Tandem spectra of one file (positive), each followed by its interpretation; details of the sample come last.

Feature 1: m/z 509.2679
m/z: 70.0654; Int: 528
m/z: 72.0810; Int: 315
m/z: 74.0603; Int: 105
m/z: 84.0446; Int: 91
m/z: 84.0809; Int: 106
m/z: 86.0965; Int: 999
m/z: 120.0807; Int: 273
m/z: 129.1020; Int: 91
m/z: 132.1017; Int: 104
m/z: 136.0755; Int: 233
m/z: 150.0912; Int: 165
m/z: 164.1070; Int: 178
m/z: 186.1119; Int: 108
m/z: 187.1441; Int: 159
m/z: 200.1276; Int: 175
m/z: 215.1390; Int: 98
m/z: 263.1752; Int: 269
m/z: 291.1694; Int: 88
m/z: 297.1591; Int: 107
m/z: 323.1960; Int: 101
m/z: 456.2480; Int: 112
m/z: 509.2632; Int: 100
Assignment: Low-mass fragments fit 86.0965 C5H12N+, 84.0809 C5H10N+, 84.0446 C4H6NO+, 74.0603 C3H8NO+, 72.0810 C4H10N+, 70.0654 C4H8N+. Often a marker: 86.0965 (leucine or isoleucine immonium), 70.0654 (proline immonium); isomers are possible. Formula candidates: C26H41N2O6S+ (96% of fragment height). It comes off at 154 s.

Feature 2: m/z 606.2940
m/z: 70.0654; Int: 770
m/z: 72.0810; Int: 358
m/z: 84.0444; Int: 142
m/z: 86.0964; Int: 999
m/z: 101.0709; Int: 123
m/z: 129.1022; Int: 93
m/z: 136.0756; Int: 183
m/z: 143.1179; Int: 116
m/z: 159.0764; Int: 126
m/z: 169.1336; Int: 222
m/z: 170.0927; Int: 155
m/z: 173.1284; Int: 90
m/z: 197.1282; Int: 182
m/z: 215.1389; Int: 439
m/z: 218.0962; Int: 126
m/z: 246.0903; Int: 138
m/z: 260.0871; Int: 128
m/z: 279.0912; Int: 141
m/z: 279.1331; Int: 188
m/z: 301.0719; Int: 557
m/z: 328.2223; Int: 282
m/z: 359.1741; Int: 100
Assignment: Low-mass fragments fit 159.0764 C6H11N2O3+, 101.0709 C4H9N2O+, 86.0964 C5H12N+, 84.0444 C4H6NO+, 72.0810 C4H10N+, 70.0654 C4H8N+. Often a marker: 86.0964 (leucine or isoleucine immonium), 70.0654 (proline immonium); isomers are possible. It comes off at 119 s.

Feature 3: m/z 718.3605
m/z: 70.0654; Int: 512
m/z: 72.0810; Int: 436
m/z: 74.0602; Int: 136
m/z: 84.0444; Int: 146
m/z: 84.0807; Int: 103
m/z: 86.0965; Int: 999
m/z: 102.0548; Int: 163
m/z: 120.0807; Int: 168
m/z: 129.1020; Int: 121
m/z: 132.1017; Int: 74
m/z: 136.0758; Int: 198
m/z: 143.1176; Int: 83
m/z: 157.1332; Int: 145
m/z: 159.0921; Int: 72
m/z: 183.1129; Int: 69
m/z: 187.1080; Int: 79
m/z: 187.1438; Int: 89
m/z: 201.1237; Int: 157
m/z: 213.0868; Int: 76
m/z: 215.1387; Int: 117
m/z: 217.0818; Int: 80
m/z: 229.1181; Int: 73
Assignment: Low-mass fragments fit 136.0758 C8H10NO+, 102.0548 C4H8NO2+, 86.0965 C5H12N+, 84.0807 C5H10N+, 84.0444 C4H6NO+, 74.0602 C3H8NO+, 72.0810 C4H10N+, 70.0654 C4H8N+. Often a marker: 136.0758 (tyrosine immonium), 86.0965 (leucine or isoleucine immonium), 70.0654 (proline immonium); isomers are possible. It comes off at 142 s.

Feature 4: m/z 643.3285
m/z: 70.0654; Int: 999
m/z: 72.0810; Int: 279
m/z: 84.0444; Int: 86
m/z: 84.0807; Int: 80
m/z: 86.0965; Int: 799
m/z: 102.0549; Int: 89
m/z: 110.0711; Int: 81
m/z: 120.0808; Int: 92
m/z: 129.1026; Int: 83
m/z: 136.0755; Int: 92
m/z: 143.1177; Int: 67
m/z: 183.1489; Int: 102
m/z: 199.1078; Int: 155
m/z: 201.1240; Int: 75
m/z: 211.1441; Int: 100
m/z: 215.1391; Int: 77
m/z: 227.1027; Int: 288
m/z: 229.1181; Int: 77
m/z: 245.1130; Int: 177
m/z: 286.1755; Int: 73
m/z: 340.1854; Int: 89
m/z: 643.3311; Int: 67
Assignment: Low-mass fragments fit 110.0711 C5H8N3+, 102.0549 C4H8NO2+, 86.0965 C5H12N+, 84.0807 C5H10N+, 84.0444 C4H6NO+, 72.0810 C4H10N+, 70.0654 C4H8N+. Often a marker: 86.0965 (leucine or isoleucine immonium), 70.0654 (proline immonium); isomers are possible. It comes off at 134 s.

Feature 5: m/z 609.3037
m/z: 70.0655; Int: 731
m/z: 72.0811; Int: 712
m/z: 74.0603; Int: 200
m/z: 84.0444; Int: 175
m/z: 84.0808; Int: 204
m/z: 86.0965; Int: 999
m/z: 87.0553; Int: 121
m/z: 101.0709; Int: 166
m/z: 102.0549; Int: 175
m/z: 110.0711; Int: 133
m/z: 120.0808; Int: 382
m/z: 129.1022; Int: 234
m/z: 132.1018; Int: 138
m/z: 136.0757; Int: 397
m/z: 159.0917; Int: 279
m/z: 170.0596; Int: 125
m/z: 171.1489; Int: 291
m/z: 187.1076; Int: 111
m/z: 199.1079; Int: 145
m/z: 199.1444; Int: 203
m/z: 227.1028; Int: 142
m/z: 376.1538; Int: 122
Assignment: Low-mass fragments fit 159.0917 C10H11N2+, 102.0549 C4H8NO2+, 101.0709 C4H9N2O+, 87.0553 C3H7N2O+, 86.0965 C5H12N+, 84.0808 C5H10N+, 84.0444 C4H6NO+, 74.0603 C3H8NO+, 72.0811 C4H10N+, 70.0655 C4H8N+. Often a marker: 159.0917 (tryptophan immonium), 86.0965 (leucine or isoleucine immonium), 84.0808 (lysine or pipecolate immonium); isomers are possible. It comes off at 127 s.

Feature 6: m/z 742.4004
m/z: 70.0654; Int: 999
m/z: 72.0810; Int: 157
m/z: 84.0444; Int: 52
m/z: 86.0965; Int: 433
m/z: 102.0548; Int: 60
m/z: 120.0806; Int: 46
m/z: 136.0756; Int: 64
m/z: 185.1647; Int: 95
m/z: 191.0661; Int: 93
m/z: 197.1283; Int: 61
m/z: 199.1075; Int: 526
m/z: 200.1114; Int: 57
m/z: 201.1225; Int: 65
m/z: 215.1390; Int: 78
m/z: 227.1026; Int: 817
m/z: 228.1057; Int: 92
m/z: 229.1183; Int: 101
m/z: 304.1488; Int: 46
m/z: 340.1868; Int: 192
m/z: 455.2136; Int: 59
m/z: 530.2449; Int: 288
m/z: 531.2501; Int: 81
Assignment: Low-mass fragments fit 102.0548 C4H8NO2+, 86.0965 C5H12N+, 84.0444 C4H6NO+, 72.0810 C4H10N+, 70.0654 C4H8N+. Often a marker: 86.0965 (leucine or isoleucine immonium), 70.0654 (proline immonium); isomers are possible. It comes off at 145 s.

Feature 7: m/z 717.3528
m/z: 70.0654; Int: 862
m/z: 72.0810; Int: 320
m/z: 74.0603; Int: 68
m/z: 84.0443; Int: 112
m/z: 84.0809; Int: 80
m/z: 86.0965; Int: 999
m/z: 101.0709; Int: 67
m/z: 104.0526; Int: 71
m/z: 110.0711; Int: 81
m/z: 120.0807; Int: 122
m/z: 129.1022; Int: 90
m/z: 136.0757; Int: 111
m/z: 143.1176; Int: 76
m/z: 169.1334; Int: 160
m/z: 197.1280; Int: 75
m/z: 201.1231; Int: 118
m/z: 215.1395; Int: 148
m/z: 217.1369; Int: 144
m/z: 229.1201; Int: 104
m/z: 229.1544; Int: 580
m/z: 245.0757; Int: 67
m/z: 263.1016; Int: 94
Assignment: Low-mass fragments fit 101.0709 C4H9N2O+, 86.0965 C5H12N+, 84.0809 C5H10N+, 84.0443 C4H6NO+, 74.0603 C3H8NO+, 72.0810 C4H10N+, 70.0654 C4H8N+. Often a marker: 86.0965 (leucine or isoleucine immonium), 70.0654 (proline immonium); isomers are possible. It comes off at 151 s.

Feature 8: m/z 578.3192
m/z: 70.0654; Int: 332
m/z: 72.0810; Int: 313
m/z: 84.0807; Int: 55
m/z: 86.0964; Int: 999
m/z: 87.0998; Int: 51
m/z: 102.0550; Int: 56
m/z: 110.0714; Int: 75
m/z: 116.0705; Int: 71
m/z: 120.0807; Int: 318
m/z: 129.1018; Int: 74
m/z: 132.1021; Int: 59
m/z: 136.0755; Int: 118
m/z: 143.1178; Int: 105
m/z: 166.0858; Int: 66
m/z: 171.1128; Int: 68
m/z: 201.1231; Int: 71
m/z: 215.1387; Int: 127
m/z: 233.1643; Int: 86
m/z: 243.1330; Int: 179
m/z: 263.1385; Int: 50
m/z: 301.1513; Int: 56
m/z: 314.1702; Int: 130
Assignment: Low-mass fragments fit 132.1021 C6H14NO2+, 116.0705 C5H10NO2+, 102.0550 C4H8NO2+, 86.0964 C5H12N+, 84.0807 C5H10N+, 72.0810 C4H10N+, 70.0654 C4H8N+. Often a marker: 86.0964 (leucine or isoleucine immonium), 70.0654 (proline immonium); isomers are possible. It comes off at 159 s.

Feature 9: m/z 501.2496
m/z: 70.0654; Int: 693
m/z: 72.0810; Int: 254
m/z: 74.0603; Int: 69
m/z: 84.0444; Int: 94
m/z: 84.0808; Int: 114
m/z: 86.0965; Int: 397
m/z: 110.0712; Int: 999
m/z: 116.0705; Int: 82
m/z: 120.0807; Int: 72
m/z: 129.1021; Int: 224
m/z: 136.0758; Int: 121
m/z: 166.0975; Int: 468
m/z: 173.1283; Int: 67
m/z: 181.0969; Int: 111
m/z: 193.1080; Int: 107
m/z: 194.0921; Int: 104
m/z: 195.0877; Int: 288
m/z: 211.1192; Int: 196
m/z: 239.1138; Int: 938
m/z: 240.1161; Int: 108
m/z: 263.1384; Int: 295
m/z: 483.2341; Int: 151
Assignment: Low-mass fragments fit 116.0705 C5H10NO2+, 86.0965 C5H12N+, 84.0808 C5H10N+, 84.0444 C4H6NO+, 74.0603 C3H8NO+, 72.0810 C4H10N+, 70.0654 C4H8N+. Often a marker: 86.0965 (leucine or isoleucine immonium), 70.0654 (proline immonium); isomers are possible. It comes off at 98 s.

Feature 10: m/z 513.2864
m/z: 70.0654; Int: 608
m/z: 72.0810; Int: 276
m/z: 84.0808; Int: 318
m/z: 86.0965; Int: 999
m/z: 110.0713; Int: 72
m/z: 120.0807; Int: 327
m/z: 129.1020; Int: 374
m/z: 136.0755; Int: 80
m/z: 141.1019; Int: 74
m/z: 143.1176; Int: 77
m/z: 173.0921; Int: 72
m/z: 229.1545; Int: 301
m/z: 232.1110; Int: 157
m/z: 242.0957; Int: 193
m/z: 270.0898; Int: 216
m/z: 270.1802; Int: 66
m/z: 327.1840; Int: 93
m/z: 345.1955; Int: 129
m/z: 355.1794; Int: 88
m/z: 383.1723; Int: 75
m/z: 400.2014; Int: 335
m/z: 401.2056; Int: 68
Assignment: Low-mass fragments fit 86.0965 C5H12N+, 84.0808 C5H10N+, 72.0810 C4H10N+, 70.0654 C4H8N+. Often a marker: 86.0965 (leucine or isoleucine immonium), 84.0808 (lysine or pipecolate immonium), 70.0654 (proline immonium); isomers are possible. It comes off at 155 s.

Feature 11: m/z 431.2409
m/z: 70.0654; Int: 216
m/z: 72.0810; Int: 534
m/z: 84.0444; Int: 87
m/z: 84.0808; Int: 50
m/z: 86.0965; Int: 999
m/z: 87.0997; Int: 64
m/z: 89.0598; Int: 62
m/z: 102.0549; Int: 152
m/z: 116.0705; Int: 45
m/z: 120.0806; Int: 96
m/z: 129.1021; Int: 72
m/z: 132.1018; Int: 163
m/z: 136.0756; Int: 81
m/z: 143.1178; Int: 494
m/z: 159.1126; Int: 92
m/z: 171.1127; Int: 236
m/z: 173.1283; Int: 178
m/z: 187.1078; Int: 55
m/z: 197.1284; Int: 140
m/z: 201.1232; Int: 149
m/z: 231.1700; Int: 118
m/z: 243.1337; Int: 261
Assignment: Low-mass fragments fit 102.0549 C4H8NO2+, 89.0598 C4H9O2+, 86.0965 C5H12N+, 84.0808 C5H10N+, 84.0444 C4H6NO+, 72.0810 C4H10N+, 70.0654 C4H8N+. Often a marker: 86.0965 (leucine or isoleucine immonium), 70.0654 (proline immonium); isomers are possible. It comes off at 149 s.

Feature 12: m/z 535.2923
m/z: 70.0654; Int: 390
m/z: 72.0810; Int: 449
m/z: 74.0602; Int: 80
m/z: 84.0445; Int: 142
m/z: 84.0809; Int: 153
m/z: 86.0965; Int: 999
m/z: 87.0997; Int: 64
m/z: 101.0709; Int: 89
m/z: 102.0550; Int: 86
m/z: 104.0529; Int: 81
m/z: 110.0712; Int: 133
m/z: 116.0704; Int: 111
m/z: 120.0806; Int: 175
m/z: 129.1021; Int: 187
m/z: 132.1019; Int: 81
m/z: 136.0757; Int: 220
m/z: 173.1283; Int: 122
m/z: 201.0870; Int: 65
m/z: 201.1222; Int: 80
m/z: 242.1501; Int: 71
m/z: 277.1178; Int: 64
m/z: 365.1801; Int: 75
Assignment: Low-mass fragments fit 116.0704 C5H10NO2+, 102.0550 C4H8NO2+, 101.0709 C4H9N2O+, 86.0965 C5H12N+, 84.0809 C5H10N+, 84.0445 C4H6NO+, 74.0602 C3H8NO+, 72.0810 C4H10N+, 70.0654 C4H8N+. Often a marker: 86.0965 (leucine or isoleucine immonium), 84.0809 (lysine or pipecolate immonium), 70.0654 (proline immonium); isomers are possible. It comes off at 126 s.

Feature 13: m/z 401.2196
m/z: 70.0654; Int: 522 (C4H8N+)
m/z: 72.0810; Int: 999 (C4H10N+)
m/z: 84.0445; Int: 85 (C4H6NO+)
m/z: 84.0808; Int: 120 (C5H10N+)
m/z: 86.0965; Int: 785 (C5H12N+)
m/z: 110.0712; Int: 84 (C5H8N3+)
m/z: 116.0706; Int: 243 (C5H10NO2+)
m/z: 120.0806; Int: 115
m/z: 127.0865; Int: 482 (C6H11N2O+)
m/z: 129.1021; Int: 90
m/z: 130.0650; Int: 57 (C9H8N+)
m/z: 132.0804; Int: 67 (C9H10N+)
m/z: 132.1017; Int: 91 (C6H14NO2+)
m/z: 136.0756; Int: 56 (C8H10NO+)
m/z: 143.1178; Int: 176 (C7H15N2O+)
m/z: 159.0918; Int: 158 (C10H11N2+)
m/z: 171.1129; Int: 169 (C8H15N2O2+)
m/z: 185.1647; Int: 62 (C10H21N2O+)
m/z: 187.0865; Int: 201 (C11H11N2O+)
m/z: 231.1705; Int: 119 (C11H23N2O3+)
m/z: 258.1598; Int: 203 (C15H20N3O+)
m/z: 286.1546; Int: 202 (C16H20N3O2+)
Assignment: [M+H]+ of C21H28N4O4; a weak lead is CC(C)C(N)C(=O)NC(Cc1c[nH]c2ccccc12)C(=O)N1CCCC1C(=O)O or something close to it. Likely class: Carboxylic acids and derivatives. It comes off at 139 s.
Ranked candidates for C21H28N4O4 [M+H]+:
- CC(C)C(N)C(=O)NC(Cc1c[nH]c2ccccc12)C(=O)N1CCCC1C(=O)O: 14%
- other: 86%

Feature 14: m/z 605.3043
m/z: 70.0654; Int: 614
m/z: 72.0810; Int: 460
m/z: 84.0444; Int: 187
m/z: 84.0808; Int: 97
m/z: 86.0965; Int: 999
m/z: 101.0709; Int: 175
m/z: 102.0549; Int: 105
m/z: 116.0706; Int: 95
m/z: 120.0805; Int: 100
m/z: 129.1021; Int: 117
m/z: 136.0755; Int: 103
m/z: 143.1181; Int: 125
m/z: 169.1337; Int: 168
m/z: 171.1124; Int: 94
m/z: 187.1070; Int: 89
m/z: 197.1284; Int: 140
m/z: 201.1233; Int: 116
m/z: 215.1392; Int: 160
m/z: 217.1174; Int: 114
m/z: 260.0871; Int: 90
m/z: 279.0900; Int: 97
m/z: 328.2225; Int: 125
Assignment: Low-mass fragments fit 143.1181 C7H15N2O+, 116.0706 C5H10NO2+, 102.0549 C4H8NO2+, 101.0709 C4H9N2O+, 86.0965 C5H12N+, 84.0808 C5H10N+, 84.0444 C4H6NO+, 72.0810 C4H10N+, 70.0654 C4H8N+. Often a marker: 86.0965 (leucine or isoleucine immonium), 84.0444 (glutamate or glutamine fragment), 70.0654 (proline immonium); isomers are possible. It comes off at 120 s.

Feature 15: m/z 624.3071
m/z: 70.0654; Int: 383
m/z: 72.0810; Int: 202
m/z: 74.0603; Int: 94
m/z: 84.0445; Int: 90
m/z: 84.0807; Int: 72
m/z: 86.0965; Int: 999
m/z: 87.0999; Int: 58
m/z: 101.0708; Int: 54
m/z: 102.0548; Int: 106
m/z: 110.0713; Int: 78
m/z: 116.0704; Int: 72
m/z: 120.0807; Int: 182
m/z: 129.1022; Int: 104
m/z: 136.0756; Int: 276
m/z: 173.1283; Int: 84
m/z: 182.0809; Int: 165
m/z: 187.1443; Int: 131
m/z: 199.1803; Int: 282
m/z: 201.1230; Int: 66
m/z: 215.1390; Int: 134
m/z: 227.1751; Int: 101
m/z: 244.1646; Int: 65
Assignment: Low-mass fragments fit 116.0704 C5H10NO2+, 102.0548 C4H8NO2+, 101.0708 C4H9N2O+, 86.0965 C5H12N+, 84.0807 C5H10N+, 84.0445 C4H6NO+, 74.0603 C3H8NO+, 72.0810 C4H10N+, 70.0654 C4H8N+. Often a marker: 86.0965 (leucine or isoleucine immonium), 70.0654 (proline immonium); isomers are possible. It comes off at 127 s.

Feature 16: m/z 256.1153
m/z: 69.0702; Int: 20 (C5H9+)
m/z: 70.0654; Int: 44 (C4H8N+)
m/z: 72.0810; Int: 54 (C4H10N+)
m/z: 84.0444; Int: 10
m/z: 84.0808; Int: 66 (C5H10N+)
m/z: 86.0965; Int: 302 (C5H12N+)
m/z: 87.0996; Int: 14
m/z: 100.0755; Int: 14 (C5H10NO+)
m/z: 110.0713; Int: 35
m/z: 116.0704; Int: 24 (C5H10NO2+)
m/z: 120.0806; Int: 14
m/z: 129.1021; Int: 204
m/z: 162.0548; Int: 33
m/z: 210.1121; Int: 18
m/z: 238.1057; Int: 27 (C10H17NNaO4+)
m/z: 244.1651; Int: 12
m/z: 256.1153; Int: 999 (precursor)
Assignment: Tentatively Methyl pantothenate, COC(=O)CCNC(=O)C(O)C(C)(C)CO (C10H19NO5, [M+Na]+). Likely class: Carboxylic acids and derivatives. This ion alone may not settle the call. It comes off at 98 s.

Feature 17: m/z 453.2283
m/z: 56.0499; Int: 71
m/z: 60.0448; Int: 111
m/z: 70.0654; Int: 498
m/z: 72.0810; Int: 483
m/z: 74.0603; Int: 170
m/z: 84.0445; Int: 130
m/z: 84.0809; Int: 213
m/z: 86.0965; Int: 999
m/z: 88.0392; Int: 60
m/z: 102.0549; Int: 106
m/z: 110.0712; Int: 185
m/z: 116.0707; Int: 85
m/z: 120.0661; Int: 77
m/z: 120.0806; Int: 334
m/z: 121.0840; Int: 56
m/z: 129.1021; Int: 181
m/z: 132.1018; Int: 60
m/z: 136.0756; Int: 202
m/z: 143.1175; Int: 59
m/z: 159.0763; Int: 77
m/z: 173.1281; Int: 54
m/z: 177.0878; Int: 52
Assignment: Low-mass fragments fit 159.0763 C6H11N2O3+, 116.0707 C5H10NO2+, 102.0549 C4H8NO2+, 88.0392 C3H6NO2+, 86.0965 C5H12N+, 84.0809 C5H10N+, 84.0445 C4H6NO+, 74.0603 C3H8NO+, 72.0810 C4H10N+, 70.0654 C4H8N+, 60.0448 C2H6NO+, 56.0499 C3H6N+. Often a marker: 86.0965 (leucine or isoleucine immonium), 84.0809 (lysine or pipecolate immonium), 70.0654 (proline immonium); isomers are possible. Formula candidates: C28H29N4O2+ (93% of fragment height). It comes off at 118 s.

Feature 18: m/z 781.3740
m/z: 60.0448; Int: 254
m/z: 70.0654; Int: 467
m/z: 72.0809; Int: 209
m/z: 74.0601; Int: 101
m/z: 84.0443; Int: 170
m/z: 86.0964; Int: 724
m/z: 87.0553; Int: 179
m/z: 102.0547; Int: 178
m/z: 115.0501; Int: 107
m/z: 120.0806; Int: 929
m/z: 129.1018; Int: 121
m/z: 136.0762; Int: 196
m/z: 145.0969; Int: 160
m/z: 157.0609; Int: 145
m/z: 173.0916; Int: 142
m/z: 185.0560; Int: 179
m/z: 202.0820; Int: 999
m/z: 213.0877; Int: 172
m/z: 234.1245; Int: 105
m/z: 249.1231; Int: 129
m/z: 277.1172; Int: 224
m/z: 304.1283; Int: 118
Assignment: Low-mass fragments fit 173.0916 C7H13N2O3+, 145.0969 C6H13N2O2+, 136.0762 C8H10NO+, 115.0501 C4H7N2O2+, 102.0547 C4H8NO2+, 87.0553 C3H7N2O+, 86.0964 C5H12N+, 84.0443 C4H6NO+, 74.0601 C3H8NO+, 72.0809 C4H10N+, 70.0654 C4H8N+, 60.0448 C2H6NO+. Often a marker: 136.0762 (tyrosine immonium), 86.0964 (leucine or isoleucine immonium), 84.0443 (glutamate or glutamine fragment); isomers are possible. It comes off at 145 s.

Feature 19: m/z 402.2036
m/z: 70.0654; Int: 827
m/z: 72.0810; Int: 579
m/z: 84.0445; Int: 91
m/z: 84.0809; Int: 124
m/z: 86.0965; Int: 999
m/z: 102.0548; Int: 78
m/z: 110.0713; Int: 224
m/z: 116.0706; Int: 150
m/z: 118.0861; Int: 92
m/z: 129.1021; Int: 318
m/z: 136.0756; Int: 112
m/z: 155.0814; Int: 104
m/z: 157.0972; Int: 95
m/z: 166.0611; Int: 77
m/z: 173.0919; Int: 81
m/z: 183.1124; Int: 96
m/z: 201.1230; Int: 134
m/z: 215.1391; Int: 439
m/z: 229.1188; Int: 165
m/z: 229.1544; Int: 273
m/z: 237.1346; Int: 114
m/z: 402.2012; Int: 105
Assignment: Low-mass fragments fit 173.0919 C7H13N2O3+, 118.0861 C5H12NO2+, 116.0706 C5H10NO2+, 102.0548 C4H8NO2+, 86.0965 C5H12N+, 84.0809 C5H10N+, 84.0445 C4H6NO+, 72.0810 C4H10N+, 70.0654 C4H8N+. Often a marker: 86.0965 (leucine or isoleucine immonium), 70.0654 (proline immonium); isomers are possible. It comes off at 101 s.

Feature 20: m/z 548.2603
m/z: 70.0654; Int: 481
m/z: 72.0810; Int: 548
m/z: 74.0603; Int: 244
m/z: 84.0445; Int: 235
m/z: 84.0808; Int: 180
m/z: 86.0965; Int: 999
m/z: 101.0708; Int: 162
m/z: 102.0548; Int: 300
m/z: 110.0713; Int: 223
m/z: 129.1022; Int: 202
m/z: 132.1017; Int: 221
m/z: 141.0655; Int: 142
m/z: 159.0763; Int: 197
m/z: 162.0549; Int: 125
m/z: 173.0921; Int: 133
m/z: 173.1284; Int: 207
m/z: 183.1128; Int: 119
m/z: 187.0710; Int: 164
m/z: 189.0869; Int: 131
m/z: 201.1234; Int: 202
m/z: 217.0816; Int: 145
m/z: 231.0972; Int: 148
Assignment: Low-mass fragments fit 159.0763 C6H11N2O3+, 141.0655 C6H9N2O2+, 102.0548 C4H8NO2+, 101.0708 C4H9N2O+, 86.0965 C5H12N+, 84.0808 C5H10N+, 84.0445 C4H6NO+, 74.0603 C3H8NO+, 72.0810 C4H10N+, 70.0654 C4H8N+. Often a marker: 86.0965 (leucine or isoleucine immonium), 84.0808 (lysine or pipecolate immonium), 84.0445 (glutamate or glutamine fragment); isomers are possible. It comes off at 95 s.

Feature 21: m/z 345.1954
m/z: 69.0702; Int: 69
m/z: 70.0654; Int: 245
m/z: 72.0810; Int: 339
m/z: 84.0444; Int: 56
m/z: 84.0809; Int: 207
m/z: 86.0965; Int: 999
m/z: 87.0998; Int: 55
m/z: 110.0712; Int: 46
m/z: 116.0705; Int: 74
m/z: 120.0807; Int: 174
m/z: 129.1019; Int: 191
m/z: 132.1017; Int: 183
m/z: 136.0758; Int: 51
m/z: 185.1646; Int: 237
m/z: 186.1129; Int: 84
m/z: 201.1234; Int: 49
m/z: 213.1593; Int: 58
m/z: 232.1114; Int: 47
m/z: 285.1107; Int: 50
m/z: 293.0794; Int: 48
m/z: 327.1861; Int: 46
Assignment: Formula candidates: C15H29N4O3S+ (91% of fragment height). Top candidate: [M+H]+ of C15H28N4O3S. Assuming C15H29N4O3S+: main product ions: 327.1861 C15H27N4O2S+, 232.1114 C9H18N3O2S+, 213.1593 C11H21N2O2+, 201.1234 C9H17N2O3+, 186.1129 C9H16NO3+, 185.1646 C10H21N2O+, 136.0758 C8H10NO+, 132.1017 C6H14NO2+, 116.0705 C5H10NO2+, 110.0712 C5H8N3+, 86.0965 C5H12N+, 84.0809 C5H10N+, 84.0444 C4H6NO+, 72.0810 C4H10N+, 70.0654 C4H8N+, 69.0702 C5H9+. It comes off at 156 s.

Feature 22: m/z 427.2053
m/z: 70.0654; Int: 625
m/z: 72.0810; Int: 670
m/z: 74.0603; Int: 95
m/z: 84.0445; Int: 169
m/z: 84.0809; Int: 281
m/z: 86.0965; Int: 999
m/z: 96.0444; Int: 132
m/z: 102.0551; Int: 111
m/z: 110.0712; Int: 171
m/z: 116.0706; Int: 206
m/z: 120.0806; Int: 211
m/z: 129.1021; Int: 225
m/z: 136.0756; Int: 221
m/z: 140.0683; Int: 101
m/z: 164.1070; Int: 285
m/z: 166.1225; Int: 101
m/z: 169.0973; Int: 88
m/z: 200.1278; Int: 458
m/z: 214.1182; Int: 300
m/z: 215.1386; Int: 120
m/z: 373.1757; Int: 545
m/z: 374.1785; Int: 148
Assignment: Neutral losses: 3 H2O to 373.1757. Low-mass fragments fit 116.0706 C5H10NO2+, 102.0551 C4H8NO2+, 86.0965 C5H12N+, 84.0809 C5H10N+, 84.0445 C4H6NO+, 74.0603 C3H8NO+, 72.0810 C4H10N+, 70.0654 C4H8N+. Often a marker: 86.0965 (leucine or isoleucine immonium), 84.0809 (lysine or pipecolate immonium), 84.0445 (glutamate or glutamine fragment); isomers are possible. It comes off at 111 s.

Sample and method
Organism or sample type: Mus musculus
Instrument: Q Exactive
Preparation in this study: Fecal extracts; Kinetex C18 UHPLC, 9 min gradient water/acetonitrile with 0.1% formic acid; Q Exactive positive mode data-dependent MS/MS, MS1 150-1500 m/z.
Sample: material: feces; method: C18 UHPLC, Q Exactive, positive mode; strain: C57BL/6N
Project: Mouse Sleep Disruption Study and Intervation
